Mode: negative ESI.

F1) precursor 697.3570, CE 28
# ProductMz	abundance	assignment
57.0347	6	C3H5O-
59.0142	25	C2H3O2-
61.9882	12
78.9589	18	O3P-
87.0089	6	C3H3O3-
87.0456	3
96.9698	7	H2O4P-
97.0660	7	C6H9O-
99.0453	3
100.9341	5
112.9860	9
113.0616	4	C6H9O2-
115.0404	100	C5H7O3-
152.9963	20	C3H6O5P-
158.9760	4
171.1028	5	C9H15O3-
214.2562	8
223.0015	7	C6H8O7P-
241.0120	38	C6H10O8P-
241.0377	4
255.2338	3
259.0230	3
283.2648	60	C18H35O2-
284.2667	5
297.0374	4
300.9680	5
315.0482	3
419.2572	8	C21H40O6P-
581.3082	7
599.3247	4
697.3561	96	C32H58O14P- precursor
What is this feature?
Ion formula probably C32H58O14P-. Estimated probability 0.89. Retention time: 361 s.

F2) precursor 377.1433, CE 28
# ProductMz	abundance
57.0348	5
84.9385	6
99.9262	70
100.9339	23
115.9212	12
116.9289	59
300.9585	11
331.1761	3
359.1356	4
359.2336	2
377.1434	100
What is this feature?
Probably not a sample metabolite as such: iron adduct ion, FeC16H32NO3Cl-. Estimated probability 0.59. Retention time: 361 s.

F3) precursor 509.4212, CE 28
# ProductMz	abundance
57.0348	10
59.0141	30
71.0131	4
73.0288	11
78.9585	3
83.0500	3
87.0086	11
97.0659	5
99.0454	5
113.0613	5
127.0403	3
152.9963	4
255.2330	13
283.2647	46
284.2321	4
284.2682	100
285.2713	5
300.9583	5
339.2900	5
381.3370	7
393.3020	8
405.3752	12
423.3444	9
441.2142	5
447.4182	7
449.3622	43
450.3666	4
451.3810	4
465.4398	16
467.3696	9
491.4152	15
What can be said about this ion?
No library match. Formula: undetermined. By mass alone: 99.0454 C5H7O2-, 97.0659 C6H9O-, 87.0086 C3H3O3-, 59.0141 C2H3O2-, 57.0348 C3H5O-. The spectrum may be mixed. Retention time: 369 s.

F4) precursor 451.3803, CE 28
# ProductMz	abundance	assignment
57.0349	4	C3H5O-
59.0140	4	C2H3O2-
61.9882	4
73.0290	2	C3H5O2-
78.9587	1
83.0503	2	C5H7O-
87.0089	1	C3H3O3-
97.0660	1
99.0820	1	C6H11O-
112.8444	1
112.8517	1
113.0610	1	C6H9O2-
123.0463	1	C7H7O2-
147.1577	1
183.7812	1
196.0384	1
255.2334	8	C16H31O2-
283.2656	1	C18H35O2-
300.9740	2
389.3831	2
391.3612	1
393.3412	1
407.3933	20
408.4006	1
409.3708	7	C26H49O3- (loss of C2H2O)
415.0416	1
433.3700	9	C28H49O3- (loss of H2O)
433.4221	1
451.3816	100	C28H51O4- precursor
Which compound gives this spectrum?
The ion is C28H51O4-. Estimated probability 0.97. Retention time: 370 s.

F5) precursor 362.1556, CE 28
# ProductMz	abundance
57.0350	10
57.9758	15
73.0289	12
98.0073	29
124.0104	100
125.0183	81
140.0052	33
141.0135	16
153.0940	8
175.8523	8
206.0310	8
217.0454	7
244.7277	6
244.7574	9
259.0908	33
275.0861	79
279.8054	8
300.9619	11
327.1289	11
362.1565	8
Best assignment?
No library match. Formula candidates: C18H24N3O3S-, score 0.30. By mass alone: 57.0350 C3H5O-. Retention time: 373 s.

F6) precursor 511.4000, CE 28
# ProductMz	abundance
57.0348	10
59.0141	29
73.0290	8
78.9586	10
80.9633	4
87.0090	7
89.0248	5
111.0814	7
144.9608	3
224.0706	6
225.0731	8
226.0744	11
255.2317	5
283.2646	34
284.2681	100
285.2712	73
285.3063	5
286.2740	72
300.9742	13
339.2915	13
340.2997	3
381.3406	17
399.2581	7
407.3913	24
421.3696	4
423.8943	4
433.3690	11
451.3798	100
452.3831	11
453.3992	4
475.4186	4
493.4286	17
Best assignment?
Ion formula probably C30H55O6-. This scan alone may not settle the call. Retention time: 378 s.

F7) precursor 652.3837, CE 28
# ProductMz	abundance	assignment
57.0348	4	C3H5O-
61.9883	4
101.0247	100	C4H5O3-
112.9860	5
168.0438	3
224.0694	4	C7H15NO5P-
283.2648	48	C18H35O2-
284.2692	3
508.3404	12	C25H51NO7P-
592.3627	52	C29H55NO9P- (loss of C2H4O2)
593.3714	6
652.3842	9	C31H59NO11P- precursor
Annotation?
Tentatively the lipid PC 22:1;O (C30H58NO9P, [M+HCOO]-). Estimated probability 0.64. Retention time: 374 s.

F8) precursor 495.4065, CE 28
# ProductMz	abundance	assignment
55.0458	3
55.0491	2
57.0349	3	C3H5O-
59.0141	4	C2H3O2-
61.9882	4
71.0130	2	C3H3O2-
73.0288	3	C3H5O2-
87.0087	3	C3H3O3-
97.0665	1	C6H9O-
99.0452	1	C5H7O2-
113.0613	1	C6H9O2-
123.8582	1
255.2323	2
267.8858	1
300.9752	1
381.3399	1
393.3756	7	C26H49O2-
407.3910	1	C27H51O2- (loss of C3H4O3)
421.3704	1	C27H49O3- (loss of C3H6O2)
431.3891	2	C29H51O2- (loss of CH2O2 + H2O)
433.4055	6	C29H53O2- (loss of CH2O3)
435.3893	2
437.3616	3
449.4015	3	C29H53O3- (loss of CH2O2)
451.4187	9
452.4205	1
453.3958	1	C28H53O4- (loss of C2H2O)
477.3969	9	C30H53O4- (loss of H2O)
478.3990	1
495.4065	100	C30H55O5- precursor
Identity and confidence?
The ion is C30H55O5-. Estimated probability 0.98. Retention time: 373 s.

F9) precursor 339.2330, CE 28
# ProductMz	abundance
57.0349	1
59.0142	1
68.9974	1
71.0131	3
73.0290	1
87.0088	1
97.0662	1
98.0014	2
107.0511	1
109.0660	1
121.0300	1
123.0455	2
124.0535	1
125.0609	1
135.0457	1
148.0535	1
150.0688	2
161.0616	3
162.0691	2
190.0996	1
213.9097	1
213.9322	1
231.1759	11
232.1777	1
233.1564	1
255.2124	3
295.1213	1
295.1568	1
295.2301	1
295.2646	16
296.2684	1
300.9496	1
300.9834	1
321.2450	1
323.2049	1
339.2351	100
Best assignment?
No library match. Formula: undetermined. By mass alone: 125.0609 C7H9O2-, 123.0455 C7H7O2-, 87.0088 C3H3O3-, 59.0142 C2H3O2-, 57.0349 C3H5O-. Retention time: 369 s.

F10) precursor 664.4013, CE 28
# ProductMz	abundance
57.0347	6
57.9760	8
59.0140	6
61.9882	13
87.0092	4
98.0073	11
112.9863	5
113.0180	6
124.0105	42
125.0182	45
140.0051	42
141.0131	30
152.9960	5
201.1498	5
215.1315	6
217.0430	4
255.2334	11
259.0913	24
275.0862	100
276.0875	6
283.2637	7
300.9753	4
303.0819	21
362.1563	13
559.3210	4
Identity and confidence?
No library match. Formula: undetermined. By mass alone: 59.0140 C2H3O2-, 57.0347 C3H5O-. Retention time: 373 s.

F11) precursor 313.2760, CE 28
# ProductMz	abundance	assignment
57.0349	2
59.0141	72	C2H3O2-
73.0288	6	C3H5O2-
75.0082	6	C2H3O3-
87.0089	4	C3H3O3-
213.2669	3
255.1970	2
267.2328	3	C17H31O2- (loss of C2H6O)
267.2692	4	C18H35O- (loss of CH2O2)
283.2643	3
295.2281	2
300.9593	2
313.2759	100	C19H37O3- precursor
What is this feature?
The ion is C19H37O3-. This scan alone may not settle the call. Estimated probability 0.94. Retention time: 373 s.

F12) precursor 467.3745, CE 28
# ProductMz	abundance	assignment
51.9309	2
51.9341	1
57.0347	1	C3H5O-
59.0139	1	C2H3O2-
73.0285	1
78.9585	1
87.0089	8	C3H3O3-
112.9855	1
116.8412	1
116.8507	1
196.0380	1
215.7799	1
269.2484	4	C17H33O2-
270.2203	1
270.2521	10
379.3575	1	C25H47O2- (loss of C3H4O3)
381.3376	6	C24H45O3- (loss of C4H6O2)
382.3419	1
405.3740	9	C27H49O2- (loss of CH2O3)
406.3750	1
421.3696	9	C27H49O3- (loss of CH2O2)
422.3712	1
423.3888	2
431.3541	6	C28H47O3- (loss of 2 H2O)
432.3559	1
449.3646	8	C28H49O4- (loss of H2O)
450.3646	1
467.3729	100	C28H51O5- precursor
What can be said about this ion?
The ion is C28H51O5-. Estimated probability 0.99. Retention time: 362 s.

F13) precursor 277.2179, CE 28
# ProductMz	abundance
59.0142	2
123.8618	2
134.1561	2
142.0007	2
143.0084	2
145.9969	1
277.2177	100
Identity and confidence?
The ion is C18H29O2-. This scan alone may not settle the call. Retention time: 364 s.

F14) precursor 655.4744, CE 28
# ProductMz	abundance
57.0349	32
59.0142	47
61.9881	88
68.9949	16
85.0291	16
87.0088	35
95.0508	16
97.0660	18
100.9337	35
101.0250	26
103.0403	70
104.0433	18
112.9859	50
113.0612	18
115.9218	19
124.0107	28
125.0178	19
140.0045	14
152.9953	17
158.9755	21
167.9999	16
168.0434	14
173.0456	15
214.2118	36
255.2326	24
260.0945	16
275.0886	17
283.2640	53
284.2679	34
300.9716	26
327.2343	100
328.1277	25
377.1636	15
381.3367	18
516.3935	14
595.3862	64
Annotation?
Ion formula probably C44H63O4-. This scan alone may not settle the call. Retention time: 374 s.

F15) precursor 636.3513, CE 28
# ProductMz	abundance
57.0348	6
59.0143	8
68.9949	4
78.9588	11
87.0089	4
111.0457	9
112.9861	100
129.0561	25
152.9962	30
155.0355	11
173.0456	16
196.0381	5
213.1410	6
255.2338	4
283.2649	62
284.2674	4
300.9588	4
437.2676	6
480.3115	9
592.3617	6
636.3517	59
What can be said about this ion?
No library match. Formula: undetermined. By mass alone: 155.0355 C7H7O4-, 129.0561 C6H9O3-, 111.0457 C6H7O2-, 59.0143 C2H3O2-, 57.0348 C3H5O-. Retention time: 368 s.

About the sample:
Organism: Mus musculus
MS platform: Thermo Q Exactive HF hybrid Orbitrap
Material: liver
Medium: standard chow diet
Title: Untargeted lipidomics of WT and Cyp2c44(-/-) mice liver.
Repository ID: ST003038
